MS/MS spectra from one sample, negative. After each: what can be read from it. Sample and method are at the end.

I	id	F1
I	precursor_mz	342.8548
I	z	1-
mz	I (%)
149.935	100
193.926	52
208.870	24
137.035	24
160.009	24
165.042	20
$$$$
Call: Reads as inorganic or metal-containing ion. A better scan would help confirm this. Confidence 0.78. Retention 17.2 min. Energy setting: 21.5.

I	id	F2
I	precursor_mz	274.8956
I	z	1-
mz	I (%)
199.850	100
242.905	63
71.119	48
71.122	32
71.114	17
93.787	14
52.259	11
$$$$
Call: Reads as inorganic or metal-containing ion. A better scan would help confirm this. Confidence 0.78. Retention 17.2 min. Energy setting: 21.5.

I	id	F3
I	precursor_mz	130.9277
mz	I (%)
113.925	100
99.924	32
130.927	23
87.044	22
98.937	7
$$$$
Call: Reads as inorganic or metal-containing ion. Confidence 0.80. Retention 17.2 min. Energy setting: 21.5.

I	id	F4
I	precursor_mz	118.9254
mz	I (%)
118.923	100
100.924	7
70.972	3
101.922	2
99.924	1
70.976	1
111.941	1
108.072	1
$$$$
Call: Reads as inorganic or metal-containing ion. Confidence 0.80. Retention 17.2 min. Energy setting: 21.5.

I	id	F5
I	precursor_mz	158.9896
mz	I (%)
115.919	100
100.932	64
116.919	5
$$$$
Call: Reads as inorganic or metal-containing ion. Confidence 0.80. The spectrum may be mixed. Retention 17.2 min. Energy setting: 21.5.

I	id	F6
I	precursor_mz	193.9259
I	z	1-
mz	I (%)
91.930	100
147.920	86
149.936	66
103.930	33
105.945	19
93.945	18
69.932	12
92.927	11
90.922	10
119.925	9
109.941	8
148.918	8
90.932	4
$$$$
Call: Reads as inorganic or metal-containing ion. Confidence 0.80. Retention 17.2 min. Energy setting: 21.5.

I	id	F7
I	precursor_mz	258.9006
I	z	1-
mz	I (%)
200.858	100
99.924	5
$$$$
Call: Reads as inorganic or metal-containing ion. A better scan would help confirm this. Confidence 0.78. Retention 17.2 min. Energy setting: 21.5.

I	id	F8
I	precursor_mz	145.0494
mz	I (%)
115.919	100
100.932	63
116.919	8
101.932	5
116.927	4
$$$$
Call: Reads as inorganic or metal-containing ion. Confidence 0.80. The spectrum may be mixed. Retention 17.2 min. Energy setting: 21.5.

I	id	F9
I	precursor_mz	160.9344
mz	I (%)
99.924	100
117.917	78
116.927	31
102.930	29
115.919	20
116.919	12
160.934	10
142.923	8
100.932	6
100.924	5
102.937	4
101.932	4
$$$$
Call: Reads as inorganic or metal-containing ion. Confidence 0.80. The spectrum may be mixed. Retention 17.2 min. Energy setting: 21.5.

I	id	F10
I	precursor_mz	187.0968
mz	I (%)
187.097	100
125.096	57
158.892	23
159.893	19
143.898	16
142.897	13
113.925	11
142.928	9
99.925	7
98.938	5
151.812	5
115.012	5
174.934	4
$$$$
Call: Reads as inorganic or metal-containing ion. A better scan would help confirm this. Confidence 0.78. Retention 17.2 min. Energy setting: 21.5.

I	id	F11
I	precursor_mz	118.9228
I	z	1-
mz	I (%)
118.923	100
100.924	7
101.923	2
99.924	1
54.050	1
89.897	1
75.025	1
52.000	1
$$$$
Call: Reads as inorganic or metal-containing ion. Confidence 0.80. Retention 17.3 min. Energy setting: 21.5.

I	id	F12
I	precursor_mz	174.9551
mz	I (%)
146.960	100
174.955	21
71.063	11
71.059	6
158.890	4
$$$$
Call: Reads as inorganic or metal-containing ion. A better scan would help confirm this. Confidence 0.78. Retention 17.3 min. Energy setting: 21.5.

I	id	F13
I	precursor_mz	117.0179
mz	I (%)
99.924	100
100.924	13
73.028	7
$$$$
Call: Reads as inorganic or metal-containing ion. Confidence 0.80. The spectrum may be mixed. Retention 17.3 min. Energy setting: 21.5.

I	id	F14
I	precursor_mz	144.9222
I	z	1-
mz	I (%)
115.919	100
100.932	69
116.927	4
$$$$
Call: Reads as inorganic or metal-containing ion. Confidence 0.80. Retention 17.3 min. Energy setting: 21.5.

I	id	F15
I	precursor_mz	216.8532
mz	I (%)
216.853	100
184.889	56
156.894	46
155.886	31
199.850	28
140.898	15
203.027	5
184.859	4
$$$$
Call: Reads as inorganic or metal-containing ion. Confidence 0.80. The spectrum may be mixed. Retention 17.3 min. Energy setting: 21.5.

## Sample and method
Species: Solanum lycopersicum
Instrument: Thermo Q Exactive Plus Orbitrap
Extract: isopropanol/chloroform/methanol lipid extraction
Treatment: hypoxia (48 h waterlogging)
Method: C30 reversed phase, negative mode
Material: roots
Strain: Moneymaker
Sample: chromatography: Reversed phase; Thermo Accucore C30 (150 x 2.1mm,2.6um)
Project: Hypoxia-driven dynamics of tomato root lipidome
